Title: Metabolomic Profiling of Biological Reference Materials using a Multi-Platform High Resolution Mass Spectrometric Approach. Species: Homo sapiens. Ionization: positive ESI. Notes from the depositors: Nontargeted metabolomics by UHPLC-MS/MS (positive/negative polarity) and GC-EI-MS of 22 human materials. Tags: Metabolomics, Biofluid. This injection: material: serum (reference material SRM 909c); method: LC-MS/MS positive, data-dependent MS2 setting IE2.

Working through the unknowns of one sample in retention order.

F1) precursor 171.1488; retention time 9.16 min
strong (>30%): 89.0708 [C3H9N2O+ loss of C6H10] 171.1489 [C9H19N2O+ (precursor)]
medium (5-30%): 72.0444 [C3H6NO+ loss of C6H13N] 83.0854 [C6H11+ loss of C3H8N2O] 136.0035
weak (<5%): 91.9895 92.9974 147.9622 148.0185
Assignment: Likely formula C9H18N2O ([M+H]+, ion C9H19N2O+). (p = 0.88).
Structure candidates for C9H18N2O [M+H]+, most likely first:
3-Cyclohexyl-1,1-dimethylurea, CN(C)C(=O)NC1CCCCC1, p=0.27
not listed, p=0.73

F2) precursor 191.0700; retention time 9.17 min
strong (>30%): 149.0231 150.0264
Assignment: Ion formula C11H11O3+; adduct and structure open. A better scan would help confirm this. Much of the strong signal is not assigned to this ion.

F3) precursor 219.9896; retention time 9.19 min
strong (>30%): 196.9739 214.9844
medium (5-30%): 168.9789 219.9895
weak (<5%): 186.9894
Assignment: Likely inorganic or metal-containing ion. (p = 0.80)

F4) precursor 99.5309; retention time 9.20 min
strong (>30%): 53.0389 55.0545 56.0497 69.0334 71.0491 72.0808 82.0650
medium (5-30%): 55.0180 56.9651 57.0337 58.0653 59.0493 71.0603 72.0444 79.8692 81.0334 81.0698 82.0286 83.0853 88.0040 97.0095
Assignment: No confident match or formula.

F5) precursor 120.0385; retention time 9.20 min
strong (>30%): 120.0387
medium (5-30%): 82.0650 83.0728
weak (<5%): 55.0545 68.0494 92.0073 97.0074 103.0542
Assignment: Mass differences fit C2H4 to 92.0073.

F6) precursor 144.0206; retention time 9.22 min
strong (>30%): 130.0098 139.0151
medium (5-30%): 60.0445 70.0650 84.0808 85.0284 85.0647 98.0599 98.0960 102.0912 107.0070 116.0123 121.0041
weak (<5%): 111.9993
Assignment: Likely magnesium adduct ion: MgC3H8N2OS+. (p = 0.55)

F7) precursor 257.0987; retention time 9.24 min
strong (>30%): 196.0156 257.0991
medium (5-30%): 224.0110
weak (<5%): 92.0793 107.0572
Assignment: Ion formula probably C10H18NaO6+. Another ion of the same compound would help confirm this.

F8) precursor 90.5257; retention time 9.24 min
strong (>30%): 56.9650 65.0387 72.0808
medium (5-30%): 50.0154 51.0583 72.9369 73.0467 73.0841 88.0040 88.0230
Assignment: Not annotated.

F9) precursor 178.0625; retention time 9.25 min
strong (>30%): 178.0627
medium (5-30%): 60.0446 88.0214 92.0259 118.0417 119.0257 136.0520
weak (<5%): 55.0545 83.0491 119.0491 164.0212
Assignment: Mass differences fit C2H2O to 136.0520, C2H4O2 to 118.0417. Fragments with one fitting formula: 83.0491 C5H7O+, 60.0446 C2H6NO+. Tentative formulas, best first: C6H13NO3P+ (score 0.09, explains 80%).

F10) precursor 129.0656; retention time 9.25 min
strong (>30%): 55.9346 83.0602 [C4H7N2+ loss of CH2O2] 129.0658 [C5H9N2O2+ (precursor)]
medium (5-30%): 55.0545 [C4H7+ loss of CH2N2O2] 57.0337 [C3H5O+ loss of C2H4N2O] 69.0335 [C4H5O+ loss of CH4N2O] 83.0854 84.0442 [C4H6NO+ loss of CH3NO] 88.9684
weak (<5%): 106.9790
Assignment: Ion formula probably C5H9N2O2+. Likely class: Carboxylic acids and derivatives. May be an in-source fragment. (p = 0.84)

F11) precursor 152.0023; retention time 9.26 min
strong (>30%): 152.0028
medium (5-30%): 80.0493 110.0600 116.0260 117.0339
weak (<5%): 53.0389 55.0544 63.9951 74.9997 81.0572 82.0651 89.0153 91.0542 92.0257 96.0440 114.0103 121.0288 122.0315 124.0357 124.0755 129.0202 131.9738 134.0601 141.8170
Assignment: Ion formula probably C5H8Cl2N+.

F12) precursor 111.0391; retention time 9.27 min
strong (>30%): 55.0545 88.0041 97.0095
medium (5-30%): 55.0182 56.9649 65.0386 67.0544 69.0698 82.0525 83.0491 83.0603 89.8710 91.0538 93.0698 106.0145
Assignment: No annotation.

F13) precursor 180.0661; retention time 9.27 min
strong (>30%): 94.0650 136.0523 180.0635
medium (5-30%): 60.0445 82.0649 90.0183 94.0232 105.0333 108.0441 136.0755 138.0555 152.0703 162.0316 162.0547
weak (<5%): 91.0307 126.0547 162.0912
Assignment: Mass differences fit H2O to 162.0547, C2H2O to 138.0555, CO2 to 136.0755, C3H2O3 to 94.0650. Fragments with one fitting formula: 152.0703 C8H10NO2+, 136.0755 C8H10NO+, 108.0441 C6H6NO+, 94.0650 C6H8N+, 82.0649 C5H8N+, 60.0445 C2H6NO+. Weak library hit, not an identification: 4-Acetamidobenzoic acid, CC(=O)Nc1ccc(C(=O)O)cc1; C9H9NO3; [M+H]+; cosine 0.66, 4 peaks.

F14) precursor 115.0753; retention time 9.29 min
strong (>30%): 55.9346 69.0699 [C5H9+ loss of CH2O2]
medium (5-30%): 55.0545 [C4H7+ loss of C2H4O2] 59.0493 [C3H7O+ loss of C3H4O] 72.9371 73.0649 [C4H9O+ loss of C2H2O] 73.9375 74.0461 87.0074 87.0440 [C4H7O2+ loss of C2H4] 87.0551 87.0916 90.9475 91.0571 91.9480 92.0256 92.0568 92.0609 93.0095 97.0645 [C6H9O+ loss of H2O] 107.0069 115.0763 [C6H11O2+ (precursor)]
weak (<5%): 69.0335 [C4H5O+ loss of C2H6O] 71.0289
Assignment: Likely formula C6H10O2 ([M+H]+, ion C6H11O2+). A better scan would help confirm this. (p = 0.84).
Structure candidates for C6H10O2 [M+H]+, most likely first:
Caprolactone, O=C1CCCCCO1, p=0.30
5-Hexanolide, CC1CCCC(=O)O1, p=0.07
Gamma-Caprolactone, CCC1CCC(=O)O1, p=0.05
not listed, p=0.58

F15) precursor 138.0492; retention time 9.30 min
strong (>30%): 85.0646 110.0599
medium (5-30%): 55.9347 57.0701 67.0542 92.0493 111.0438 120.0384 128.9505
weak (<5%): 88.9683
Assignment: Fragments with one fitting formula: 67.0542 C5H7+.

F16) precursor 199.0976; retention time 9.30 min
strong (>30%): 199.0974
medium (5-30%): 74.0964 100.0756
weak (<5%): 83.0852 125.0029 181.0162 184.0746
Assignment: Unknown.

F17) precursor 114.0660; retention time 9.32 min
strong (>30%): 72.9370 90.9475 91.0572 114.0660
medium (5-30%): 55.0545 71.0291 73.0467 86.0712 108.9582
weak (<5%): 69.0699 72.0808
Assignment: Ion formula probably C4H8N3O+. May be an in-source fragment. Much of the strong signal is not assigned to this ion.

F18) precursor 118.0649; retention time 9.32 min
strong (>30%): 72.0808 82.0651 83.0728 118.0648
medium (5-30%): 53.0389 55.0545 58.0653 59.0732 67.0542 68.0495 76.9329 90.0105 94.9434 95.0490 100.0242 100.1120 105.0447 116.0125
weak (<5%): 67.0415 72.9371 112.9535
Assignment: Ion formula C8H8N+; adduct and structure open.

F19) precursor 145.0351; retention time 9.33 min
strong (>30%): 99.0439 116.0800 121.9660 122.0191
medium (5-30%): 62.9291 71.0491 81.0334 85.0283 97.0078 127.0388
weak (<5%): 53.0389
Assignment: Fragments with one fitting formula: 99.0439 C5H7O2+, 85.0283 C4H5O2+, 71.0491 C4H7O+.
